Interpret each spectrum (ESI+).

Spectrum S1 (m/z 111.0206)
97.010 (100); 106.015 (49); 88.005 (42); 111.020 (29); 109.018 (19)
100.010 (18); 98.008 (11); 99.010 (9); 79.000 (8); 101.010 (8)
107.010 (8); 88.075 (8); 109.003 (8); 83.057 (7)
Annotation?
Unknown. Retention 13.4 min.

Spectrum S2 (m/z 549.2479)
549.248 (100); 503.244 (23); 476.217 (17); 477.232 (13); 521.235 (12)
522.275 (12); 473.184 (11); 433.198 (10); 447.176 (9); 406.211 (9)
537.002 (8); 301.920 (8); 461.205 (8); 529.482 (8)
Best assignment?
Mass differences fit CH2O2 to 503.244. Retention 10.1 min.

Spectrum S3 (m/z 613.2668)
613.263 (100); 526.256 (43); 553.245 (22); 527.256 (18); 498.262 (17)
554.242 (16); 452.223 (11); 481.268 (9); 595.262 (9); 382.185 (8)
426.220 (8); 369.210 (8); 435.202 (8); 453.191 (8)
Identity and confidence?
Mass differences fit C2H4O2 to 553.245. Retention 10.8 min.

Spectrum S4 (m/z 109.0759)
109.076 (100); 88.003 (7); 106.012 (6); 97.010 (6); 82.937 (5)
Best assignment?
Best ion formula, uncertain: C6H9N2+. Retention 14.3 min.

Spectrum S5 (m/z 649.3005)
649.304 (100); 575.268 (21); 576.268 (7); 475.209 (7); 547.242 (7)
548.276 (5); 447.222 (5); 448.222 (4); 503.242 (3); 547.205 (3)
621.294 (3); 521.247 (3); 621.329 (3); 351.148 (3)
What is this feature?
Mass differences fit C6H10O4 to 503.242. Retention 10.7 min.

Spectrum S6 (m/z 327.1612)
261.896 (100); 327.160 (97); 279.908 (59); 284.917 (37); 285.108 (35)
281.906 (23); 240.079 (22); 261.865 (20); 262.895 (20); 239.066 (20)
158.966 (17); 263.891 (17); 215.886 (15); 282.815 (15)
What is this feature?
Best ion formula, uncertain: C20H23O4+. This scan alone may not settle the call. Some main peaks are unassigned, so the spectrum may be mixed. Retention 12.8 min.

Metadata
Organism or sample type: Citrus sinensis
Instrument: maXis 4G
Preparation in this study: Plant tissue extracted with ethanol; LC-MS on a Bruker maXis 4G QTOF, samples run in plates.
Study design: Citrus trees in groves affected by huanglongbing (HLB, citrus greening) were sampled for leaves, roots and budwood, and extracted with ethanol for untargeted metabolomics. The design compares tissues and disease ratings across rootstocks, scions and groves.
This injection: strain: Parson Brown; material: Leaf; health: Sick; hlb disease rating: 4.5; genotype: rootstock: Sour Orange
Study: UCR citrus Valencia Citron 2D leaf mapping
